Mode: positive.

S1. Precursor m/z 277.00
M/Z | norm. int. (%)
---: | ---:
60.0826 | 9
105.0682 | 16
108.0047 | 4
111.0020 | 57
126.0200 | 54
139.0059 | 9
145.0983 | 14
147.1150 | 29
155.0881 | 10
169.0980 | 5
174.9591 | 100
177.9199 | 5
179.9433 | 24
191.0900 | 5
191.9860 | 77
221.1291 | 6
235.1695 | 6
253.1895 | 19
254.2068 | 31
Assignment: Likely inorganic or metal-containing ion. A better scan would help confirm this. Estimated probability 0.78. Elutes at 10.6 min.

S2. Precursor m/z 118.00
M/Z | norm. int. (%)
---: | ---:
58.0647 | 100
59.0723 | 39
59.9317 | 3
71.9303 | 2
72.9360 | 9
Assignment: Likely inorganic or metal-containing ion. A better scan would help confirm this. Estimated probability 0.78. Elutes at 10.6 min.

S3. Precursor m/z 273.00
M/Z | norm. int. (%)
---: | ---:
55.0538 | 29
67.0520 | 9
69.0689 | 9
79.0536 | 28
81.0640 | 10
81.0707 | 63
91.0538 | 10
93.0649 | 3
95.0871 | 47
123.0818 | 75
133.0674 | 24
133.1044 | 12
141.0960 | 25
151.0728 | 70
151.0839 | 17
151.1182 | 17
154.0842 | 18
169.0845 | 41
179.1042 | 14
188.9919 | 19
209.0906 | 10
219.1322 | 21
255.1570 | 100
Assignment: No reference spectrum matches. Formula: undetermined. Small ions: 55.0538 C4H7+. Elutes at 10.6 min.

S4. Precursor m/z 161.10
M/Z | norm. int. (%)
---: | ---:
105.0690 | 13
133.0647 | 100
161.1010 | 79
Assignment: Likely inorganic or metal-containing ion. A better scan would help confirm this. Estimated probability 0.78. Elutes at 10.6 min.

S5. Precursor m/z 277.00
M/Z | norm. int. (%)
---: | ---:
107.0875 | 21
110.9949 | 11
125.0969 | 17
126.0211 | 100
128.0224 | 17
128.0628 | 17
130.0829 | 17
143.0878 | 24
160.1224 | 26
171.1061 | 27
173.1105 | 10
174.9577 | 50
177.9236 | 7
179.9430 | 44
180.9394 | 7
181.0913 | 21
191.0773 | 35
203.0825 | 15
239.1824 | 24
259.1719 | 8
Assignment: Likely inorganic or metal-containing ion. A better scan would help confirm this. Estimated probability 0.78. Elutes at 10.6 min.

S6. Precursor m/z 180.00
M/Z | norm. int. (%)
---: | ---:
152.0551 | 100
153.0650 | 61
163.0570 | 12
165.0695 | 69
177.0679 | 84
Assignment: Likely inorganic or metal-containing ion. A better scan would help confirm this. Estimated probability 0.78. Elutes at 10.7 min.

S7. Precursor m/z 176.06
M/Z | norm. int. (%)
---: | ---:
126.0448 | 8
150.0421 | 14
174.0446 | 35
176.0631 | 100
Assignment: Likely inorganic or metal-containing ion. A better scan would help confirm this. Estimated probability 0.78. Elutes at 10.6 min.

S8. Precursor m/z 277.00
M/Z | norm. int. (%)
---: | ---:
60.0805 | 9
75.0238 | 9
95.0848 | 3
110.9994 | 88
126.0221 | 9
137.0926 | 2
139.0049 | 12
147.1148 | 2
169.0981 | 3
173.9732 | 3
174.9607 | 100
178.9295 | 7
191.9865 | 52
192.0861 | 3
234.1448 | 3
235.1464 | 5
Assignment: Likely inorganic or metal-containing ion. A better scan would help confirm this. Estimated probability 0.78. Elutes at 10.6 min.

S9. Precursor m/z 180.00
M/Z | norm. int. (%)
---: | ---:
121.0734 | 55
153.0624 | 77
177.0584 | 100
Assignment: Likely inorganic or metal-containing ion. A better scan would help confirm this. Estimated probability 0.78. Elutes at 10.6 min.

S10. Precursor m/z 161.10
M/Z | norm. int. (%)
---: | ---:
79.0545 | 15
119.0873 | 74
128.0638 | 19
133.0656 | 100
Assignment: Likely inorganic or metal-containing ion. A better scan would help confirm this. Estimated probability 0.78. Elutes at 10.6 min.

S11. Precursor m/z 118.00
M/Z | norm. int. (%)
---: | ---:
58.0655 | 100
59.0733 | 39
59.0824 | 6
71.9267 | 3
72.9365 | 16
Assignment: Likely inorganic or metal-containing ion. A better scan would help confirm this. Estimated probability 0.78. Elutes at 10.6 min.

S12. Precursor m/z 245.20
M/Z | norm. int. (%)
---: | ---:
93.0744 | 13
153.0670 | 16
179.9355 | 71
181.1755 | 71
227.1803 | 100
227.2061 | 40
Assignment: Likely inorganic or metal-containing ion. A better scan would help confirm this. Estimated probability 0.78. Elutes at 10.6 min.

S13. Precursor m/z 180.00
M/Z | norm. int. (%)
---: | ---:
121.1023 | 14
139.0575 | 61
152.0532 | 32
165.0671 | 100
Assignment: Likely inorganic or metal-containing ion. A better scan would help confirm this. Estimated probability 0.78. Elutes at 10.6 min.

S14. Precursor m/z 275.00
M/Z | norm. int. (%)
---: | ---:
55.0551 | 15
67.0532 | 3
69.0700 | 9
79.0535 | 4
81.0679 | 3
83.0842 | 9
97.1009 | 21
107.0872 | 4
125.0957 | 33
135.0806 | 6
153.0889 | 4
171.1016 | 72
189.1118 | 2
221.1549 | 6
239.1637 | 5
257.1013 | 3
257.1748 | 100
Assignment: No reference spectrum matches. Formula: undetermined. Small ions: 69.0700 C5H9+. Elutes at 10.7 min.

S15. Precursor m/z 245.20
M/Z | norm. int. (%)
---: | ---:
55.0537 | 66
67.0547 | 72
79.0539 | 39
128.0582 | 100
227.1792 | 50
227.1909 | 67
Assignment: Likely inorganic or metal-containing ion. A better scan would help confirm this. Estimated probability 0.78. Elutes at 10.6 min.

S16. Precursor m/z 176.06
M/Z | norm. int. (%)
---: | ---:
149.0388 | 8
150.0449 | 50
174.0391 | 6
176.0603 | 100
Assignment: Likely inorganic or metal-containing ion. A better scan would help confirm this. Estimated probability 0.78. Elutes at 10.6 min.

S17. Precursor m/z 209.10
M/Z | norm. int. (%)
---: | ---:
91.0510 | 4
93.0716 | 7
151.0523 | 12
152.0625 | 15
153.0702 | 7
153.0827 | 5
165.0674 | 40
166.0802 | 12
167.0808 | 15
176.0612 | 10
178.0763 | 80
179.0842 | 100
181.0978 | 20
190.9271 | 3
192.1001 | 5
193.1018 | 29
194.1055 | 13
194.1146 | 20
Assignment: Likely inorganic or metal-containing ion. A better scan would help confirm this. Estimated probability 0.78. Elutes at 10.6 min.

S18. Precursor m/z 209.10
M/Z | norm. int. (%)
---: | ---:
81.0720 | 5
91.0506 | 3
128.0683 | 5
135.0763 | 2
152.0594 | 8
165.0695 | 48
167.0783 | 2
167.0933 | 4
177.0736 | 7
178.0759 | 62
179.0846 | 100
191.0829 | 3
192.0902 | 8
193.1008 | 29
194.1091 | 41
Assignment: Likely inorganic or metal-containing ion. A better scan would help confirm this. Estimated probability 0.78. Elutes at 10.6 min.

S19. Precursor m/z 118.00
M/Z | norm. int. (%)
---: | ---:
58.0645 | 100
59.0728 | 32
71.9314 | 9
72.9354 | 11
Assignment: Likely inorganic or metal-containing ion. A better scan would help confirm this. Estimated probability 0.78. Elutes at 10.6 min.

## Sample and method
Organism or sample type: Mus musculus
MS platform: ABI Sciex 5600 TripleTOF
Preparation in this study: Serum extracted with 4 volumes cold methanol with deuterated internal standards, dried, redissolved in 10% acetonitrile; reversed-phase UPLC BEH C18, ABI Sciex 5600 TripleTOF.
Material: serum
Treatment: none (chow diet)
Genotype: Ahr heterozygous (Ahr+/-)
This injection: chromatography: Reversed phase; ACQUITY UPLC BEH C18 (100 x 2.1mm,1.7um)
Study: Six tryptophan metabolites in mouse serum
